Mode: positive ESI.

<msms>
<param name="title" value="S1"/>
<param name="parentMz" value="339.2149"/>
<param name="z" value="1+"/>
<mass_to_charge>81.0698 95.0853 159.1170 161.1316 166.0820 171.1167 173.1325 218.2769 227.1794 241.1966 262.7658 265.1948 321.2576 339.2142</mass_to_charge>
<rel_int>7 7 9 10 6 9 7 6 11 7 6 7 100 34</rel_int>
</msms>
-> Small ions: 173.1325 C13H17+, 171.1167 C13H15+, 159.1170 C12H15+, 95.0853 C7H11+, 81.0698 C6H9+. RT 5.1 min.

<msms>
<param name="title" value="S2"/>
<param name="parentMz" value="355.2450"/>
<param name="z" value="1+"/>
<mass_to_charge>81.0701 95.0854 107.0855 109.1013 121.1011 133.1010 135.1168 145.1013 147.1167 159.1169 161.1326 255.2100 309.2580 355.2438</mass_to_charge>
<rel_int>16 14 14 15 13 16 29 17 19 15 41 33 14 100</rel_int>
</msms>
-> Small ions: 161.1326 C12H17+, 159.1169 C12H15+, 147.1167 C11H15+, 145.1013 C11H13+, 135.1168 C10H15+, 133.1010 C10H13+, 121.1011 C9H13+, 109.1013 C8H13+, 107.0855 C8H11+, 95.0854 C7H11+, 81.0701 C6H9+. Formula candidates: C24H35S+ 0.27. RT 5.1 min.

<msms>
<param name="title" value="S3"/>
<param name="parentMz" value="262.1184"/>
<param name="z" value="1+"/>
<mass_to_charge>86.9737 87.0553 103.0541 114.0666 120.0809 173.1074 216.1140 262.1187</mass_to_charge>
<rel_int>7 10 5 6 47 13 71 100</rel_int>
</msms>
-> C13H16N3O3+; most likely C13H15N3O3 as [M+H]+. No structure assigned. Likely class: Carboxylic acids and derivatives. Confidence 0.89. RT 2.2 min.
Fragment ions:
  87.0553 C3H7N2O+
  103.0541 C8H7+
  114.0666 C4H8N3O+
  120.0809 C8H10N+
  173.1074 C11H13N2+ (loss of C2H3NO3)
  216.1140 C12H14N3O+ (loss of CH2O2)
  262.1187 precursor

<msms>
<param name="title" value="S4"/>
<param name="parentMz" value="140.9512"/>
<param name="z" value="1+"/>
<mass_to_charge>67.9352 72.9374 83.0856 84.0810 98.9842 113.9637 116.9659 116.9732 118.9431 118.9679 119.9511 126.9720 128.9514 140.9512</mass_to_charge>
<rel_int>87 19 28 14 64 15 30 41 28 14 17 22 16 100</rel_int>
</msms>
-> Reads as inorganic or metal-containing ion. Confidence 0.80. RT 2.2 min.

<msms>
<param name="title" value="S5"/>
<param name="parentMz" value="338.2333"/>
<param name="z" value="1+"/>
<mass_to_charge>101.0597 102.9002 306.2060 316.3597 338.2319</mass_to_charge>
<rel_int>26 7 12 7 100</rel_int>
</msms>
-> Ion formula probably C19H32NO4+. A better scan would help confirm this. Confidence 0.89. RT 4.6 min.
Fragment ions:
  101.0597 C5H9O2+
  306.2060 C18H28NO3+ (loss of CH4O)
  338.2319 precursor
Candidates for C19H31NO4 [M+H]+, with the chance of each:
  C=C1CCCC2(C)CC3OC(=O)C(CNCC(OC)OC)C3CC12 0.28
  none of these 0.72

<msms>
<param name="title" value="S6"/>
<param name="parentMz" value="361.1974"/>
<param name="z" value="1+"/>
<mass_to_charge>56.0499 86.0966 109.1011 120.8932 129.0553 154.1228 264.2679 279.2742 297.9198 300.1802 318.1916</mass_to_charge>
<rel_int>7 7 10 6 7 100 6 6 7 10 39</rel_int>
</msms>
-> Neutral losses: HNCO to 318.1916. Small ions: 154.1228 C9H16NO+, 109.1011 C8H13+, 86.0966 C5H12N+, 56.0499 C3H6N+. Formula candidates: C16H29N2O7+ 0.28. RT 2.6 min.

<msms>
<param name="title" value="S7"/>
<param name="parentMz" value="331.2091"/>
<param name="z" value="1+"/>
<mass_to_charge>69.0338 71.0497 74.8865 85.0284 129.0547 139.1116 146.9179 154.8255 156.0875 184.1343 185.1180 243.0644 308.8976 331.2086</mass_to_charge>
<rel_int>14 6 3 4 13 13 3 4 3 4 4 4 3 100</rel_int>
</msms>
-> [M+Na]+ of C15H32O6, probably PPG (5), CC(O)COC(C)COC(C)COC(C)COC(C)CO. Likely class: Organooxygen compounds. This ion alone may not settle the call. Confidence 0.72. RT 3.4 min.
Fragment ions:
  69.0338 C4H5O+
  71.0497 C4H7O+
  85.0284 C4H5O2+
  129.0547 C6H9O3+
  139.1116 C9H15O+
  331.2086 precursor

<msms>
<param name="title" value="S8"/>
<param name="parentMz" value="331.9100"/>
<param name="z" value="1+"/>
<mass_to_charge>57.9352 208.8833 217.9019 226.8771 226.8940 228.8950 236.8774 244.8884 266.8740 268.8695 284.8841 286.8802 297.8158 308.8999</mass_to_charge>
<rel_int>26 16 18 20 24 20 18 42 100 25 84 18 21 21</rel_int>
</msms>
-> Reads as inorganic or metal-containing ion. Confidence 0.80. RT 11.8 min.

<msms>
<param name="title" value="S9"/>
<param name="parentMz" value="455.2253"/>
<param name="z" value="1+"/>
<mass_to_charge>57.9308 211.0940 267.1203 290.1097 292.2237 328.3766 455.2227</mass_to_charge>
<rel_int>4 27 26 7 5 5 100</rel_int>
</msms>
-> Ion formula probably C21H36NaO9+. Confidence 0.50. RT 4.5 min.
Fragment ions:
  211.0940 C9H16NaO4+
  267.1203 C12H20NaO5+
  455.2227 precursor

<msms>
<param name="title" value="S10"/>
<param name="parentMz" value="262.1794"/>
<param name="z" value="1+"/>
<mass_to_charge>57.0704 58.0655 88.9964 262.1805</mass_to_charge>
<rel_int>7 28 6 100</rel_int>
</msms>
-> Ion formula probably C16H24NO2+. Confidence 0.76. RT 8.6 min.
Fragment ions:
  57.0704 C4H9+
  58.0655 C3H8N+
  262.1805 precursor
Candidates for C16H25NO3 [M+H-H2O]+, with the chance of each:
  Axomadol, COc1cccc(C2(O)CC(O)CCC2CN(C)C)c1 0.30
  none of these 0.70

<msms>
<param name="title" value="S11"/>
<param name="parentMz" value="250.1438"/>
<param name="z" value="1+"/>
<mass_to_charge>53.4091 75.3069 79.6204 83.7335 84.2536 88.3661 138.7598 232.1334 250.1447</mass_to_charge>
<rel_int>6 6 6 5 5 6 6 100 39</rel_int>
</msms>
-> Ion formula C14H20NO3+; adduct and structure open. A better scan would help confirm this. Confidence 0.97. RT 3.8 min.
Fragment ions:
  232.1334 C14H18NO2+ (loss of H2O)
  250.1447 precursor

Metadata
Source: Rattus norvegicus
Acquired on: Q Exactive
Study design: Rat plasma metabolomics from a sleep study in Sprague-Dawley rats. Design crosses diet (prebiotic vs control chow), circadian disruption (CDR vs normal light-dark cycle) and social defeat (SD vs home cage control).
Preparation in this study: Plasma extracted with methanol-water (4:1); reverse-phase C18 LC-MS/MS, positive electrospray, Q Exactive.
Extract: methanol-water (4:1)
Time: day 60
Latitude and longitude as deposited: 40.10 N, 102.50 W
Strain: Sprague-Dawley
Method: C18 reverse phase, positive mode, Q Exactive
Material: blood plasma
Treatment: prebiotic diet
Light cycle: normal light-dark
Project: ONR Primary - Rat - plasma
Keywords: GNPS, ONR, sleep, metabolomics
Accession: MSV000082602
